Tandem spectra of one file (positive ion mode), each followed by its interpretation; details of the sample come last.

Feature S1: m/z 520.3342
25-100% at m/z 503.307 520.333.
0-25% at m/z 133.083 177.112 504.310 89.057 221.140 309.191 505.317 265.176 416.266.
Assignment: Likely undecaethylene glycol, OCCOCCOCCOCCOCCOCCOCCOCCOCCOCCOCCO (C22H46O12, [M+NH4]+). A better scan would help confirm this. (p = 0.74). RT 135 s.
Possible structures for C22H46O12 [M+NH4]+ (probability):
undecaethylene glycol, OCCOCCOCCOCCOCCOCCOCCOCCOCCOCCOCCO: 0.74
not listed: 0.26
Peak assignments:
177.112 C8H17O4+
416.266 C21H38NO7+
503.307 C22H47O12+
520.333 precursor

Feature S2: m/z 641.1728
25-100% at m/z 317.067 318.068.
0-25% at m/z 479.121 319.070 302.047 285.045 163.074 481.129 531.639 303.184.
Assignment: Likely formula C28H32O17 ([M+H]+, ion C28H33O17+). Class: Flavonoids. (p = 0.85). RT 137 s.
Peak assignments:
163.074 C10H11O2+
285.045 C8H13O11+
317.067 C16H13O7+
481.129 C22H25O12+

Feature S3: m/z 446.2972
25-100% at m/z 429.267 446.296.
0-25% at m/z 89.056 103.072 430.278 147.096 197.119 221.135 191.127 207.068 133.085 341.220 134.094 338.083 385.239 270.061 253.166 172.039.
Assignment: Likely formula C19H40O10 ([M+NH4]+, ion C19H44NO10+). A better scan would help confirm this. (p = 0.90). RT 142 s.
Possible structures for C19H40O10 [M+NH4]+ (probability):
nonaethylene glycol monomethyl ether, COCCOCCOCCOCCOCCOCCOCCOCCOCCO: 0.42
not listed: 0.58
Peak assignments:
133.085 C6H13O3+
191.127 C9H19O4+
253.166 C11H25O6+
385.239 C17H37O9+
429.267 C19H41O10+
446.296 precursor

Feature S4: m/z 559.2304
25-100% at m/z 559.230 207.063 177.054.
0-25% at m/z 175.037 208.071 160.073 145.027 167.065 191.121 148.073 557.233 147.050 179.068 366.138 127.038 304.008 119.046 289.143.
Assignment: Likely formula C28H34N2O10 ([M+H]+, ion C28H35N2O10+). A better scan would help confirm this. (p = 0.75). RT 142 s.
Possible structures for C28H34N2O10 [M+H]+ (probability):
CNCCc1c[nH]c2ccc(OC3OC(COC(=O)C=Cc4cc(OC)c(O)c(OC)c4)C(O)C(O)C3O)cc12 (in silico): 0.12
not listed: 0.88
Peak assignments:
119.046 C3H7N2O3+
127.038 C6H7O3+
145.027 C9H5O2+
167.065 C4H11N2O5+
175.037 C10H7O3+
177.054 C10H9O3+
207.063 C11H11O4+
289.143 C17H21O4+
366.138 C14H24NO10+
559.230 precursor

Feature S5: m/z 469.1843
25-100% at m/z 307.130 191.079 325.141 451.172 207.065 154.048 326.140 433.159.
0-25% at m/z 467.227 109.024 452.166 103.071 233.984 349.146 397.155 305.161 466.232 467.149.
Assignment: Neutral losses: H2O to 451.172, 2 H2O to 433.159, C6H10O5 to 307.130. No formula scored well. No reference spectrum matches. RT 142 s.

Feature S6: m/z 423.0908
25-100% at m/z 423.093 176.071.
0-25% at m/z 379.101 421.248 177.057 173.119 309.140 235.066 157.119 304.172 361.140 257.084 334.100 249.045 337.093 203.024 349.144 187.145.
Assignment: Tentative composition C17H20NaO11+. A better scan would help confirm this. RT 143 s.

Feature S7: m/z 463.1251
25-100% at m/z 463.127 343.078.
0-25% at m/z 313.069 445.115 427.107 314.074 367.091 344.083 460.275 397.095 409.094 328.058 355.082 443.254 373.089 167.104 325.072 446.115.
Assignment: Neutral losses: H2O to 445.115, 3 H2O to 409.094. Tentative formulas, best first: C23H19N4O7+, score 0.16; C26H20N2NaO5+, score 0.11. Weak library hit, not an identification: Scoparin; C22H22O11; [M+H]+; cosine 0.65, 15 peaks. RT 146 s.

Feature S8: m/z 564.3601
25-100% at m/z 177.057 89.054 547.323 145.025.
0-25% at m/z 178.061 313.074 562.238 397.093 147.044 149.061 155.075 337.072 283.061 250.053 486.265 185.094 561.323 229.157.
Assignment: Tentative composition C24H54NO13+. A better scan would help confirm this. RT 146 s.

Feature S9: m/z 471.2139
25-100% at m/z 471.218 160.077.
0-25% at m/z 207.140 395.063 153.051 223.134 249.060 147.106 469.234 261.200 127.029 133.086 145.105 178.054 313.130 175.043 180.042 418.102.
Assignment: Neutral losses: C12H20O10 to 147.106. No formula scored well. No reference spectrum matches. RT 147 s.

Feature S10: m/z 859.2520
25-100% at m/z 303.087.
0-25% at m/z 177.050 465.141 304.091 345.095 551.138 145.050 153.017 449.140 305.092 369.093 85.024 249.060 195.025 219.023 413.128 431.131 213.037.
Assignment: Likely formula C37H46O23 ([M+H]+, ion C37H47O23+). Class: Flavonoids. (p = 0.88). RT 148 s.
Peak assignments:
145.050 C6H9O4+
153.017 C7H5O4+
213.037 C9H9O6+
249.060 C9H13O8+
303.087 C16H15O6+
345.095 C18H17O7+
369.093 C20H17O7+
431.131 C22H23O9+
551.138 C25H27O14+

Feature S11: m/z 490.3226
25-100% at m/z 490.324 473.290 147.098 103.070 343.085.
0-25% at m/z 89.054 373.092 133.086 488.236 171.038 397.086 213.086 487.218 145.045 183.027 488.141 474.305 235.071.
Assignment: Tentative composition C21H48NO11+. Much of the strong signal is not assigned to this ion. RT 150 s.

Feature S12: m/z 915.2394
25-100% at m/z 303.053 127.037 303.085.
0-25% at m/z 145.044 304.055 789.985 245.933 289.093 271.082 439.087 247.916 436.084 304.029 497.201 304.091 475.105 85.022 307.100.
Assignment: Likely formula C39H50O27 ([M+H-2H2O]+, ion C39H47O25+). Class: Flavonoids. (p = 0.75). RT 150 s.
Peak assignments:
271.082 C12H15O7+
289.093 C12H17O8+
303.053 C8H15O12+
303.085 C16H15O6+
307.100 C12H19O9+
439.087 C19H19O12+
497.201 C24H33O11+

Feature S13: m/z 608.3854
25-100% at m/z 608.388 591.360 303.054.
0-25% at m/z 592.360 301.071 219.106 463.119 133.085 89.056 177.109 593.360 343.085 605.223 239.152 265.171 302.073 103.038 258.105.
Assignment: Tentative composition C26H58NO14+. A better scan would help confirm this. RT 152 s.

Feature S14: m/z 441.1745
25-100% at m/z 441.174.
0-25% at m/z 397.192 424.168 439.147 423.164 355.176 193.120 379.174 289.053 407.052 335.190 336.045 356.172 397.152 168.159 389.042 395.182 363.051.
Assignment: Tentative composition C19H30NaO10+. A better scan would help confirm this. RT 153 s.

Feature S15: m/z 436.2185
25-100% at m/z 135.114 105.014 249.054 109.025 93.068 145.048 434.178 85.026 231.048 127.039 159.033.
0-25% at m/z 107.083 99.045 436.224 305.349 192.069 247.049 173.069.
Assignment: Composition C19H34NO10+; not identified further. A better scan would help confirm this. Much of the strong signal is not assigned to this ion. RT 153 s.

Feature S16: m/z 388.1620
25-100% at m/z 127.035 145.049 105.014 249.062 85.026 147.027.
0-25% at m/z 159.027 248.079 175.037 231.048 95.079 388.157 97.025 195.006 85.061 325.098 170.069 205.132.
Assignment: Tentative composition C17H26NO9+. RT 155 s.

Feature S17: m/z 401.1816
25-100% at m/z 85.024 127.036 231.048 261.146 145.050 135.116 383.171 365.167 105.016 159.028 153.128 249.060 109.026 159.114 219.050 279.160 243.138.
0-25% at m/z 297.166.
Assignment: Composition C19H29O9+; not identified further. A better scan would help confirm this. Much of the strong signal is not assigned to this ion. RT 155 s.

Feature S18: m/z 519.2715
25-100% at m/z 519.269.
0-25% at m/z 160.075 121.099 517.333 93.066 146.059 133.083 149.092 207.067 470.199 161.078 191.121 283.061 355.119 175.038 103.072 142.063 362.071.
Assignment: Likely formula C27H38N2O8 ([M+H]+, ion C27H39N2O8+). A better scan would help confirm this. (p = 0.72). RT 156 s.
Peak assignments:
93.066 C2H9N2O2+
121.099 C9H13+
142.063 C10H8N+
146.059 C9H8NO+
149.092 C5H13N2O3+
160.075 C10H10NO+
175.038 C10H7O3+
283.061 C16H11O5+
519.269 precursor

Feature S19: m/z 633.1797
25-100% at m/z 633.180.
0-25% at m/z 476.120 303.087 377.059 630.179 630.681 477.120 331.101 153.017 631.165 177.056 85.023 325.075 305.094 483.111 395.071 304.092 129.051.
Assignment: Composition C28H34NaO15+; not identified further. RT 161 s.

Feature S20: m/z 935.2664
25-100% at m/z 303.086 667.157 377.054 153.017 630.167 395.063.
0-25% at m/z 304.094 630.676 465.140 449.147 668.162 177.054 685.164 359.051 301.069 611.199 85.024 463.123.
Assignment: Likely formula C39H50O26 ([M+H]+, ion C39H51O26+). (p = 0.73). RT 166 s.
Peak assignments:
153.017 C7H5O4+
177.054 C10H9O3+
301.069 C16H13O6+
303.086 C16H15O6+
377.054 C10H17O15+
667.157 C22H35O23+

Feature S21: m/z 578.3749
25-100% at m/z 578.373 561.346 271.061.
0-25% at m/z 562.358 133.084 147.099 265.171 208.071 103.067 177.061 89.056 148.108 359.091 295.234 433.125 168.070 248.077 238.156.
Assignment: Composition C25H56NO13+; not identified further. A better scan would help confirm this. RT 166 s.

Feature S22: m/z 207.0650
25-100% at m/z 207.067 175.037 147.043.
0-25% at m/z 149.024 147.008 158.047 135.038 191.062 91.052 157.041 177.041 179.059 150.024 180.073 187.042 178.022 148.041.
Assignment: Neutral losses: C2H4O2 to 147.043. Tentative formulas, best first: C11H11O4+, score 0.74. If C11H11O4+: peaks explained: 175.037 C10H7O3+, 149.024 C8H5O3+, 147.043 C9H7O2+. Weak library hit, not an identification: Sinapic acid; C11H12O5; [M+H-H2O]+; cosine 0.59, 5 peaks. RT 167 s.

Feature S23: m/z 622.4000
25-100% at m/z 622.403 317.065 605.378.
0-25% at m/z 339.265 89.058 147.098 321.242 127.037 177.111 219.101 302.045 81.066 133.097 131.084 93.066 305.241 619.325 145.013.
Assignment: Tentative composition C27H60NO14+. A better scan would help confirm this. RT 171 s.

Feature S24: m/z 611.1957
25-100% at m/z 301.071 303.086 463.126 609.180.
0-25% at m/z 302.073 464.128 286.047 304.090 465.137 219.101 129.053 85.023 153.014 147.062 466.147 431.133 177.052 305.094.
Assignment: Likely Hesperidin, COc1ccc(C2CC(=O)c3c(O)cc(OC4OC(COC5OC(C)C(O)C(O)C5O)C(O)C(O)C4O)cc3O2)cc1O or a close isomer (C28H34O15, [M+H]+). Class: Flavonoids. (p = 0.82). RT 172 s.
Possible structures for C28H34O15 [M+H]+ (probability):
Hesperidin, COc1ccc(C2CC(=O)c3c(O)cc(OC4OC(COC5OC(C)C(O)C(O)C5O)C(O)C(O)C4O)cc3O2)cc1O: 0.35
Neohesperidin, COc1ccc(C2CC(=O)c3c(O)cc(OC4OC(CO)C(O)C(O)C4OC4OC(C)C(O)C(O)C4O)cc3O2)cc1O: 0.04
Clematin, COc1cc(C2CC(=O)c3c(O)cc(OC4OC(COC5OC(C)C(O)C(O)C5O)C(O)C(O)C4O)cc3O2)ccc1O: 0.04
COc1ccc(C=CC(=O)c2c(O)cc(OC3OC(CO)C(O)C(O)C3OC3OC(C)C(O)C(O)C3O)cc2O)cc1O: 0.04
not listed: 0.53
Peak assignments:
219.101 C13H15O3+
301.071 C16H13O6+
303.086 C16H15O6+
431.133 C22H23O9+
463.126 C22H23O11+
465.137 C22H25O11+

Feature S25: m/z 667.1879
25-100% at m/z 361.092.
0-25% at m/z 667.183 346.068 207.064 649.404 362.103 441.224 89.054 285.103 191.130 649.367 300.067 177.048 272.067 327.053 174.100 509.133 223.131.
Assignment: Tentative composition C30H35O17+. (p = 0.82). RT 173 s.
Possible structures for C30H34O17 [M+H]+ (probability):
Sudachiin C, COc1cc(-c2cc(=O)c3c(O)c(OC)c(OC4OC(COC(=O)CC(C)(O)COC=O)C(O)C(O)C4O)c(OC)c3o2)ccc1O: 0.09
Sudachiin B, COc1cc(-c2cc(=O)c3c(O)c(OC)c(O)c(OC)c3o2)ccc1OC1OC(COC(=O)CC(C)(O)COC=O)C(O)C(O)C1O: 0.04
COc1cc(-c2cc(=O)c3c(O)c(OC)c(OC(=O)CC(C)(O)CC(=O)O)c(OC)c3o2)ccc1OC1OC(CO)C(O)C(O)C1O: 0.04
not listed: 0.83
Peak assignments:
207.064 C11H11O4+
223.131 C13H19O3+
327.053 C10H15O12+
361.092 C18H17O8+
667.183 precursor

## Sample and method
Species: Citrus sinensis
Mass spectrometer: maXis 4G
Extract: ethanol (100%)
Material: leaf
Title: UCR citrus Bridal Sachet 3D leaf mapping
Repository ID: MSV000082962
